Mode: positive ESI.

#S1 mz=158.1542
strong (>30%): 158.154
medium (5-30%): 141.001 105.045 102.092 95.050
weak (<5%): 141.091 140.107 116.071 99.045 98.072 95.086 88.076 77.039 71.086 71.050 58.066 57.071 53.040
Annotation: C9H20NO+; most likely C9H19NO as [M+H]+. No structure assigned. RT = 1651 s

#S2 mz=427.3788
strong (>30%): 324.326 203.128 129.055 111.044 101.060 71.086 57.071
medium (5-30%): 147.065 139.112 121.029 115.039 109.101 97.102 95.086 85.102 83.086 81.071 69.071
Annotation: C26H51O4+; most likely C26H50O4 as [M+H]+. No structure assigned. Likely class: Fatty Acyls. Estimated probability 0.97. RT = 1651 s.
Candidates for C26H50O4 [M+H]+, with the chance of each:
  bis(8-methylnonyl) hexanedioate, CC(C)CCCCCCCOC(=O)CCCCC(=O)OCCCCCCCC(C)C: 6%
  1-O-hexadecyl 6-O-(2-methylpropyl) hexanedioate, CCCCCCCCCCCCCCCCOC(=O)CCCCC(=O)OCC(C)C: 4%
  not listed: 90%
Annotated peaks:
  203.128 C10H19O4+
  147.065 C6H11O4+
  139.112 C9H15O+
  129.055 C6H9O3+
  115.039 C5H7O3+
  111.044 C6H7O2+
  109.101 C8H13+
  101.060 C5H9O2+
  97.102 C7H13+
  95.086 C7H11+
  85.102 C6H13+
  83.086 C6H11+
  81.071 C6H9+
  71.086 C5H11+
  69.071 C5H9+
  57.071 C4H9+

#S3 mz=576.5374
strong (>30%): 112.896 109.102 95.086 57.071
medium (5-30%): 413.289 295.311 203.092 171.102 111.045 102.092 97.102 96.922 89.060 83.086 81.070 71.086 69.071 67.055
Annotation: Low-mass fragments fit 111.045 C6H7O2+, 109.102 C8H13+, 102.092 C5H12NO+, 97.102 C7H13+, 95.086 C7H11+, 89.060 C4H9O2+, 83.086 C6H11+, 81.070 C6H9+, 71.086 C5H11+, 69.071 C5H9+, 67.055 C5H7+. RT = 1651 s

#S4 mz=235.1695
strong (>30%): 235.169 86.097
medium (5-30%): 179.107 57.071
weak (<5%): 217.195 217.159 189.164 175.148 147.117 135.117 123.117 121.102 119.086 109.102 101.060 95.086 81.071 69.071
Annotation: Mass differences fit C4H8 to 179.107. Low-mass fragments fit 119.086 C9H11+, 109.102 C8H13+, 101.060 C5H9O2+, 95.086 C7H11+, 86.097 C5H12N+, 81.071 C6H9+. RT = 1655 s

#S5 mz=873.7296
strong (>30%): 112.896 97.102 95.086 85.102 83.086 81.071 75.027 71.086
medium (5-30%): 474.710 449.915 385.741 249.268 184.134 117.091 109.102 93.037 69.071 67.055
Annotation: Low-mass fragments fit 117.091 C6H13O2+, 109.102 C8H13+, 97.102 C7H13+, 95.086 C7H11+, 85.102 C6H13+, 83.086 C6H11+, 81.071 C6H9+, 71.086 C5H11+, 69.071 C5H9+, 67.055 C5H7+. RT = 1661 s

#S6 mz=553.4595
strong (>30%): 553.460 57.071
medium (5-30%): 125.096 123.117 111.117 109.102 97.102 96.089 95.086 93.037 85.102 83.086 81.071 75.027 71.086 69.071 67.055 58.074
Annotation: Low-mass fragments fit 125.096 C8H13O+, 123.117 C9H15+, 111.117 C8H15+, 109.102 C8H13+, 97.102 C7H13+, 95.086 C7H11+, 85.102 C6H13+, 83.086 C6H11+, 81.071 C6H9+, 71.086 C5H11+, 69.071 C5H9+, 67.055 C5H7+. RT = 1661 s

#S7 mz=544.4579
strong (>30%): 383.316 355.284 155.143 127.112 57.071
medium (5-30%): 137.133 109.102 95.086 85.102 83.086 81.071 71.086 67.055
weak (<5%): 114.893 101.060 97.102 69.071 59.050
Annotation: The ion is C31H62NO6+. Estimated probability 1.00. RT = 1664 s.
Annotated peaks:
  155.143 C10H19O+
  137.133 C10H17+
  127.112 C8H15O+
  109.102 C8H13+
  101.060 C5H9O2+
  95.086 C7H11+
  85.102 C6H13+
  83.086 C6H11+
  81.071 C6H9+
  71.086 C5H11+
  69.071 C5H9+
  67.055 C5H7+
  57.071 C4H9+

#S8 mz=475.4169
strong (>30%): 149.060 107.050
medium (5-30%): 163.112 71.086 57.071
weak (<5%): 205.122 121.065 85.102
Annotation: [M+H]+ of C31H54O3; probably octadecyl 3-(3-tert-butyl-4-hydroxyphenyl)propanoate, CCCCCCCCCCCCCCCCCCOC(=O)CCc1ccc(O)c(C(C)(C)C)c1 or a near isomer. Likely class: Fatty Acyls. Estimated probability 0.71. RT = 1667 s.
Candidates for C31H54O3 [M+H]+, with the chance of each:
  octadecyl 3-(3-tert-butyl-4-hydroxyphenyl)propanoate, CCCCCCCCCCCCCCCCCCOC(=O)CCc1ccc(O)c(C(C)(C)C)c1: 71%
  tetradecyl 3-(3,5-ditert-butyl-4-hydroxyphenyl)propanoate, CCCCCCCCCCCCCCOC(=O)CCc1cc(C(C)(C)C)c(O)c(C(C)(C)C)c1: 4%
  not listed: 25%
Annotated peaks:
  163.112 C11H15O+
  149.060 C9H9O2+
  107.050 C7H7O+
  71.086 C5H11+
  57.071 C4H9+

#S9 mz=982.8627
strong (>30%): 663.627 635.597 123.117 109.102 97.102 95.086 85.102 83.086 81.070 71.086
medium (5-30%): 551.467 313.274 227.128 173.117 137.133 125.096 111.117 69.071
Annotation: Low-mass fragments fit 137.133 C10H17+, 125.096 C8H13O+, 123.117 C9H15+, 111.117 C8H15+, 109.102 C8H13+, 97.102 C7H13+, 95.086 C7H11+, 85.102 C6H13+, 83.086 C6H11+, 81.070 C6H9+, 71.086 C5H11+, 69.071 C5H9+. RT = 1667 s

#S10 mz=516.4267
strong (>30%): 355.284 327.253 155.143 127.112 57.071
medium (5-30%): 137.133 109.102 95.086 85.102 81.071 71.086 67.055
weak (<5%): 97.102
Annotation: The ion is C29H58NO6+. Estimated probability 1.00. RT = 1674 s.
Annotated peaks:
  155.143 C10H19O+
  137.133 C10H17+
  127.112 C8H15O+
  109.102 C8H13+
  97.102 C7H13+
  95.086 C7H11+
  85.102 C6H13+
  81.071 C6H9+
  71.086 C5H11+
  67.055 C5H7+
  57.071 C4H9+

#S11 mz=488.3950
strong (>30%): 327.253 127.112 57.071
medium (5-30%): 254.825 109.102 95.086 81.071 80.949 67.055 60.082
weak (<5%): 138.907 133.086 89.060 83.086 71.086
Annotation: Ion formula probably C27H54NO6+. RT = 1674 s.
Annotated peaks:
  127.112 C8H15O+
  109.102 C8H13+
  95.086 C7H11+
  81.071 C6H9+
  67.055 C5H7+
  57.071 C4H9+

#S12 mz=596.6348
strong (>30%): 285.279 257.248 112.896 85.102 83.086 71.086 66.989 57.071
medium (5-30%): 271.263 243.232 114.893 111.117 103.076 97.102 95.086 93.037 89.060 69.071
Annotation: C39H82NO2+; most likely C39H78O2 as [M+NH4]+. No structure assigned. Estimated probability 0.90. RT = 1674 s.
Annotated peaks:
  271.263 C17H35O2+
  257.248 C16H33O2+
  111.117 C8H15+
  103.076 C5H11O2+
  97.102 C7H13+
  95.086 C7H11+
  85.102 C6H13+
  83.086 C6H11+
  71.086 C5H11+
  69.071 C5H9+
  57.071 C4H9+

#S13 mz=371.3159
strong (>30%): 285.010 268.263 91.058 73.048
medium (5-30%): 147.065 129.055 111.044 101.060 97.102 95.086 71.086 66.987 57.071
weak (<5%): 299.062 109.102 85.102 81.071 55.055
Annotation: C22H43O4+; most likely C22H42O4 as [M+H]+. No structure assigned. RT = 1674 s

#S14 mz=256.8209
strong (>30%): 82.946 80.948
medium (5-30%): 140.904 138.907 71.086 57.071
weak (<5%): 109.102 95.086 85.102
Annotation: Reads as inorganic or metal-containing ion. Estimated probability 0.80. RT = 1677 s

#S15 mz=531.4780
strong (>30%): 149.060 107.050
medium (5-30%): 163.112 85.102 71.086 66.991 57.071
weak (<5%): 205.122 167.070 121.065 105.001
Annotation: [M+H]+ of C35H62O3; probably Irganox 1076, CCCCCCCCCCCCCCCCCCOC(=O)CCc1cc(C(C)(C)C)c(O)c(C(C)(C)C)c1 or a near isomer. Estimated probability 0.77. RT = 1681 s.
Candidates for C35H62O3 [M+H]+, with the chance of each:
  Irganox 1076, CCCCCCCCCCCCCCCCCCOC(=O)CCc1cc(C(C)(C)C)c(O)c(C(C)(C)C)c1: 77%
  octadecyl 3-[3,5-di(butan-2-yl)-4-hydroxyphenyl]propanoate, CCCCCCCCCCCCCCCCCCOC(=O)CCc1cc(C(C)CC)c(O)c(C(C)CC)c1: 4%
  not listed: 19%
Annotated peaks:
  167.070 C9H11O3+
  163.112 C11H15O+
  149.060 C9H9O2+
  107.050 C7H7O+
  85.102 C6H13+
  71.086 C5H11+
  57.071 C4H9+

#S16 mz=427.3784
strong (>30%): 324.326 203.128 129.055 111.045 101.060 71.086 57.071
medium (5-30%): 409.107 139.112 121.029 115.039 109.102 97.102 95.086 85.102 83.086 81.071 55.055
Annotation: C26H51O4+; most likely C26H50O4 as [M+H]+. No structure assigned. Likely class: Fatty Acyls. Estimated probability 0.97. RT = 1684 s.
Candidates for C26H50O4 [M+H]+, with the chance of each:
  bis(8-methylnonyl) hexanedioate, CC(C)CCCCCCCOC(=O)CCCCC(=O)OCCCCCCCC(C)C: 6%
  1-O-hexadecyl 6-O-(2-methylpropyl) hexanedioate, CCCCCCCCCCCCCCCCOC(=O)CCCCC(=O)OCC(C)C: 4%
  not listed: 90%
Annotated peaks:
  203.128 C10H19O4+
  139.112 C9H15O+
  129.055 C6H9O3+
  115.039 C5H7O3+
  111.045 C6H7O2+
  109.102 C8H13+
  101.060 C5H9O2+
  97.102 C7H13+
  95.086 C7H11+
  85.102 C6H13+
  83.086 C6H11+
  81.071 C6H9+
  71.086 C5H11+
  57.071 C4H9+
  55.055 C4H7+

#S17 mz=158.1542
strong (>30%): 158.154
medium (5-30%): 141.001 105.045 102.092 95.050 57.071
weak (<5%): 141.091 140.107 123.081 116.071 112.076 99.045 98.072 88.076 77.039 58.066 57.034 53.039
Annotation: C9H20NO+; most likely C9H19NO as [M+H]+. No structure assigned. RT = 1684 s

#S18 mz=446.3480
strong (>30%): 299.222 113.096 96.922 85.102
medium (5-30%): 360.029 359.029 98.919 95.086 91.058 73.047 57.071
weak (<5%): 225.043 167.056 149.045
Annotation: [M+NH4]+ of C24H44O6; best candidate, uncertain: Triheptanoin, CCCCCCC(=O)OCC(COC(=O)CCCCCC)OC(=O)CCCCCC. RT = 1690 s

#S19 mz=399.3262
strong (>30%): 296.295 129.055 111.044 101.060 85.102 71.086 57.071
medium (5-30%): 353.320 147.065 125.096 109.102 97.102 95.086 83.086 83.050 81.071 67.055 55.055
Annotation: Low-mass fragments fit 129.055 C6H9O3+, 125.096 C8H13O+, 111.044 C6H7O2+, 109.102 C8H13+, 101.060 C5H9O2+, 97.102 C7H13+, 95.086 C7H11+, 85.102 C6H13+, 83.086 C6H11+, 83.050 C5H7O+, 81.071 C6H9+, 71.086 C5H11+. RT = 1691 s

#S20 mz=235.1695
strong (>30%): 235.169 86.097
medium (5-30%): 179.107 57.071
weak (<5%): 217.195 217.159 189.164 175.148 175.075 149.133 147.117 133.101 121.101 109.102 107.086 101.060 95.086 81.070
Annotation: Mass differences fit C4H8 to 179.107. Low-mass fragments fit 101.060 C5H9O2+, 95.086 C7H11+, 86.097 C5H12N+. RT = 1691 s

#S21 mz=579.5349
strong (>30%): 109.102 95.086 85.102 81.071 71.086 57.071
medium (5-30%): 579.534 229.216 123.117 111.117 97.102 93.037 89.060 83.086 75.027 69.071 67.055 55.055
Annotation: C37H71O4+; most likely C37H72O5 as [M+H-H2O]+. No structure assigned. Likely class: Glycerolipids. Estimated probability 0.85. RT = 1694 s.
Annotated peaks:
  579.534 C37H71O4+ (precursor)
  229.216 C14H29O2+
  123.117 C9H15+
  111.117 C8H15+
  109.102 C8H13+
  97.102 C7H13+
  95.086 C7H11+
  85.102 C6H13+
  83.086 C6H11+
  81.071 C6H9+
  71.086 C5H11+
  69.071 C5H9+
  67.055 C5H7+
  57.071 C4H9+
  55.055 C4H7+

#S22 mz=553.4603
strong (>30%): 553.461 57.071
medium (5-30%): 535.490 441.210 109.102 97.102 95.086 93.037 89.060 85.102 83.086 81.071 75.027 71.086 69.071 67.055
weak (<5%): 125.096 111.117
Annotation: Tentatively Irganox 1076, CCCCCCCCCCCCCCCCCCOC(=O)CCc1cc(C(C)(C)C)c(O)c(C(C)(C)C)c1 or a related isomer (C35H62O3, [M+Na]+). This ion alone may not settle the call. Estimated probability 0.67. RT = 1694 s.
Annotated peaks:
  553.461 C35H62NaO3+ (precursor)
  125.096 C8H13O+
  111.117 C8H15+
  109.102 C8H13+
  97.102 C7H13+
  95.086 C7H11+
  85.102 C6H13+
  83.086 C6H11+
  81.071 C6H9+
  71.086 C5H11+
  69.071 C5H9+
  67.055 C5H7+
  57.071 C4H9+

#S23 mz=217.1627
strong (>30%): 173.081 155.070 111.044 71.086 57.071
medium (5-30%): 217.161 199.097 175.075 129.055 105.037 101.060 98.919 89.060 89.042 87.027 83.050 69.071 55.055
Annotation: Low-mass fragments fit 71.086 C5H11+, 69.071 C5H9+. RT = 1694 s

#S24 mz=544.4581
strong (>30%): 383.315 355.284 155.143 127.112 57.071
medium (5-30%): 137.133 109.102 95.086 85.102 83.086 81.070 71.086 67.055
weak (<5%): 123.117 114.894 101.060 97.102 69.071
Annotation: The ion is C31H62NO6+. Likely class: Glycerolipids. Estimated probability 1.00. RT = 1697 s.
Annotated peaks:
  155.143 C10H19O+
  137.133 C10H17+
  127.112 C8H15O+
  109.102 C8H13+
  95.086 C7H11+
  85.102 C6H13+
  83.086 C6H11+
  81.070 C6H9+
  71.086 C5H11+
  67.055 C5H7+
  57.071 C4H9+

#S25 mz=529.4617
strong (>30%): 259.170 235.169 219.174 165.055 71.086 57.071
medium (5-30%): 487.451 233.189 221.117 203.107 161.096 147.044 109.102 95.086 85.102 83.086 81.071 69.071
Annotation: Ion formula probably C35H61O3+. Estimated probability 0.69. RT = 1701 s.
Candidates, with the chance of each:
  CCCCCCCCCCCCCCCCCCOC(=O)CC(O)c1cc(C(C)(C)C)c(O)c(C(C)(C)C)c1 as [M+H-H2O]+: 30%
  CCCCCCCCCCCCCCCCCCOC(=O)C=Cc1cc(C(C)(C)C)c(O)c(C(C)(C)C)c1 as [M+H]+: 12%
  not listed: 58%
Annotated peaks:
  259.170 C17H23O2+
  235.169 C15H23O2+
  221.117 C13H17O3+
  219.174 C15H23O+
  203.107 C13H15O2+
  165.055 C9H9O3+
  161.096 C11H13O+
  147.044 C9H7O2+
  109.102 C8H13+
  95.086 C7H11+
  85.102 C6H13+
  83.086 C6H11+
  81.071 C6H9+
  71.086 C5H11+
  69.071 C5H9+
  57.071 C4H9+

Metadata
Organism listed for the study: Bathymodiolus antarcticus|1684310
Acquired on: Q Exactive
Preparation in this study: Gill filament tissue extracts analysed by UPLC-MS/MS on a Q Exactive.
Material: gill filament
Study: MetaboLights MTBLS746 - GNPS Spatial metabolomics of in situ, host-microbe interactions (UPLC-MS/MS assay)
Keywords: GNPS Metabolomics MetaboLights
